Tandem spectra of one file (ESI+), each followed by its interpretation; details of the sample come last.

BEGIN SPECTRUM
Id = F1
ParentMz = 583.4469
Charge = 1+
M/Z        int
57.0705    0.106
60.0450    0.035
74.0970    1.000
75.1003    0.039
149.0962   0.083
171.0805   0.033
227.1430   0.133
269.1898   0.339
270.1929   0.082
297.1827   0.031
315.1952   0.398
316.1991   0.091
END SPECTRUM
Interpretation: Ion formula probably C36H59N2O4+. tR 9.1 min.
Ranked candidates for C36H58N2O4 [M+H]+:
  COC(=O)C1(C)CCC2(C)CCC3(C)C(=CC(=O)C4C5(C)CCC(NC(=O)NCC(C)C)C(C)(C)C5CCC43C)C2C1 (20%)
  none of these (80%)
Annotated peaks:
  m/z 57.0705 C4H9+
  m/z 74.0970 C4H12N+
  m/z 149.0962 C10H13O+
  m/z 227.1430 C16H19O+
  m/z 269.1898 C19H25O+
  m/z 315.1952 C20H27O3+

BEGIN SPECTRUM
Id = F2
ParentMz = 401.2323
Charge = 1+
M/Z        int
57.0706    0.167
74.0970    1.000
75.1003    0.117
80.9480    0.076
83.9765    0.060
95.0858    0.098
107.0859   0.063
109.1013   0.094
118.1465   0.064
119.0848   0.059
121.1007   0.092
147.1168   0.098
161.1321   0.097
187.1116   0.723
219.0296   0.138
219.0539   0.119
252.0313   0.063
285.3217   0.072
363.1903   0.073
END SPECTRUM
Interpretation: Ion formula probably C24H33O5+. Some main peaks are unassigned, so the spectrum may be mixed. tR 9.0 min.

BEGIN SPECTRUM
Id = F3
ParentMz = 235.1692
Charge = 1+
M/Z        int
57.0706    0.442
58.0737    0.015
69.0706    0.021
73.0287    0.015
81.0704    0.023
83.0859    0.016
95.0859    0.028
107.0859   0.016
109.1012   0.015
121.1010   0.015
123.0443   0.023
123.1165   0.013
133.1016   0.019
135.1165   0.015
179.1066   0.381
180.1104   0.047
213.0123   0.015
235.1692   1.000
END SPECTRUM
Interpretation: Likely 3,5-Ditert-butyl-4-hydroxybenzaldehyde, CC(C)(C)c1cc(C=O)cc(C(C)(C)C)c1O (C15H22O2, [M+H]+). tR 9.1 min.
Ranked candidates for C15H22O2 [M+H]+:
  3,5-Ditert-butyl-4-hydroxybenzaldehyde, CC(C)(C)c1cc(C=O)cc(C(C)(C)C)c1O (85%)
  3,5-Di-tert-butylsalicylaldehyde, CC(C)(C)c1cc(C=O)c(O)c(C(C)(C)C)c1 (6%)
  none of these (9%)
Annotated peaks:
  m/z 57.0706 C4H9+ (piece *C(C)(C)C)
  m/z 69.0706 C5H9+
  m/z 81.0704 C6H9+
  m/z 95.0859 C7H11+
  m/z 123.0443 C7H7O2+
  m/z 133.1016 C10H13+
  m/z 179.1066 C11H15O2+ (piece *c1cc(C=O)cc(C(C)(C)C)c1O)
  m/z 235.1692 precursor

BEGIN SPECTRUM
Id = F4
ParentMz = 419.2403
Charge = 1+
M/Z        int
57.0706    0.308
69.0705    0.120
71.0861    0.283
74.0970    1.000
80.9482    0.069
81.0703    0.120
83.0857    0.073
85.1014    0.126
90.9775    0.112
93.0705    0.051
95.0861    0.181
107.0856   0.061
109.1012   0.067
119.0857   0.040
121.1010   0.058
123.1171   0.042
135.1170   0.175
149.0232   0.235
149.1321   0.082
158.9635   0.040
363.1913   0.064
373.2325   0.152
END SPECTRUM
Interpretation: Ion formula probably C22H36NaO6+. tR 9.0 min.
Annotated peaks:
  m/z 57.0706 C4H9+
  m/z 69.0705 C5H9+
  m/z 71.0861 C5H11+
  m/z 81.0703 C6H9+
  m/z 83.0857 C6H11+
  m/z 85.1014 C6H13+
  m/z 93.0705 C7H9+
  m/z 95.0861 C7H11+
  m/z 107.0856 C8H11+
  m/z 109.1012 C8H13+
  m/z 121.1010 C9H13+
  m/z 123.1171 C9H15+
  m/z 135.1170 C10H15+
  m/z 149.0232 C8H5O3+
  m/z 149.1321 C11H17+

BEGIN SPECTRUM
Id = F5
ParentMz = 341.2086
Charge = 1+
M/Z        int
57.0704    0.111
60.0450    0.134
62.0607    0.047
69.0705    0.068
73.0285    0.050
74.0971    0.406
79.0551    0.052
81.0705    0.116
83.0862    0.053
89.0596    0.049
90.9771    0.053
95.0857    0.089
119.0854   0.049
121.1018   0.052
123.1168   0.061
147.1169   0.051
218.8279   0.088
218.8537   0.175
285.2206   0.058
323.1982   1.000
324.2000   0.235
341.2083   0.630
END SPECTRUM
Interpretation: Ion formula probably C20H30NaO3+. tR 9.0 min.
Annotated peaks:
  m/z 57.0704 C4H9+
  m/z 69.0705 C5H9+
  m/z 73.0285 C3H5O2+
  m/z 79.0551 C6H7+
  m/z 81.0705 C6H9+
  m/z 83.0862 C6H11+
  m/z 95.0857 C7H11+
  m/z 119.0854 C9H11+
  m/z 121.1018 C9H13+
  m/z 123.1168 C9H15+
  m/z 147.1169 C11H15+
  m/z 323.1982 C20H28NaO2+ (loss of H2O)
  m/z 341.2083 precursor

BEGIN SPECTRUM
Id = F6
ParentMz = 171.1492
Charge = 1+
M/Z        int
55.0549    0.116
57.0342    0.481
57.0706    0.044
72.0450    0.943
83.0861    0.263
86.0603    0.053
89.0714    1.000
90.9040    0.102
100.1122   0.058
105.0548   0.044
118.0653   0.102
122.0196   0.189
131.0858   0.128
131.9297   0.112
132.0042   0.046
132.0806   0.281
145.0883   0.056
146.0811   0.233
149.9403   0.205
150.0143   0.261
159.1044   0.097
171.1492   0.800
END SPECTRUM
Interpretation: Ion C9H19N2O+, likely [M+H]+ of C9H18N2O; structure open. tR 9.0 min.
Annotated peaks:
  m/z 55.0549 C4H7+
  m/z 57.0342 C3H5O+
  m/z 57.0706 C4H9+
  m/z 72.0450 C3H6NO+ (loss of C6H13N)
  m/z 83.0861 C6H11+ (loss of C3H8N2O)
  m/z 86.0603 C4H8NO+ (loss of C5H11N)
  m/z 89.0714 C3H9N2O+ (loss of C6H10)
  m/z 100.1122 C6H14N+ (loss of C3H5NO)
  m/z 171.1492 precursor

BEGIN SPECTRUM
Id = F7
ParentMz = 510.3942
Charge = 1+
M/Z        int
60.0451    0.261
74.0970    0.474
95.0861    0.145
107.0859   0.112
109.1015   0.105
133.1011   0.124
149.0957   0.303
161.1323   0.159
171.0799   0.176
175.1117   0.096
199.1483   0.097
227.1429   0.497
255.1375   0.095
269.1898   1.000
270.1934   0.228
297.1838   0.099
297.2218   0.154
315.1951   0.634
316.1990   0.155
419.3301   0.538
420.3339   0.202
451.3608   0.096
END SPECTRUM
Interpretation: Ion formula probably C33H52NO3+. This ion alone may not settle the call. tR 9.1 min.
Annotated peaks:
  m/z 60.0451 C2H6NO+
  m/z 74.0970 C4H12N+
  m/z 95.0861 C7H11+
  m/z 107.0859 C8H11+
  m/z 109.1015 C8H13+
  m/z 133.1011 C10H13+
  m/z 149.0957 C10H13O+
  m/z 161.1323 C12H17+
  m/z 171.0799 C12H11O+
  m/z 175.1117 C12H15O+
  m/z 199.1483 C15H19+
  m/z 227.1429 C16H19O+
  m/z 255.1375 C17H19O2+
  m/z 269.1898 C19H25O+
  m/z 297.2218 C21H29O+
  m/z 315.1951 C20H27O3+
  m/z 419.3301 C30H43O+ (loss of C3H9NO2)

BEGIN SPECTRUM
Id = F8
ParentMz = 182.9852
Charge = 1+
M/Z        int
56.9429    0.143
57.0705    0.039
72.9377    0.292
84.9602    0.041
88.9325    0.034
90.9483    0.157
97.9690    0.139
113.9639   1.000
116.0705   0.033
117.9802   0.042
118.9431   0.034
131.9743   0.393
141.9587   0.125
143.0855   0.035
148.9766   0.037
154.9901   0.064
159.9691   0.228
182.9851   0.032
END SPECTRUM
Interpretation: Likely inorganic or metal-containing ion. tR 9.0 min.

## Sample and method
Source given for the study: environmental samples
Acquired on: Q Exactive HF
Preparation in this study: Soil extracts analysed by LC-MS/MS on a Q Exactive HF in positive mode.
Material: forest soil
Method: positive mode LC-MS/MS, Q Exactive HF
Setting: forest
Data set: Tuebingen Forest Soil Meta-Metabolome
MassIVE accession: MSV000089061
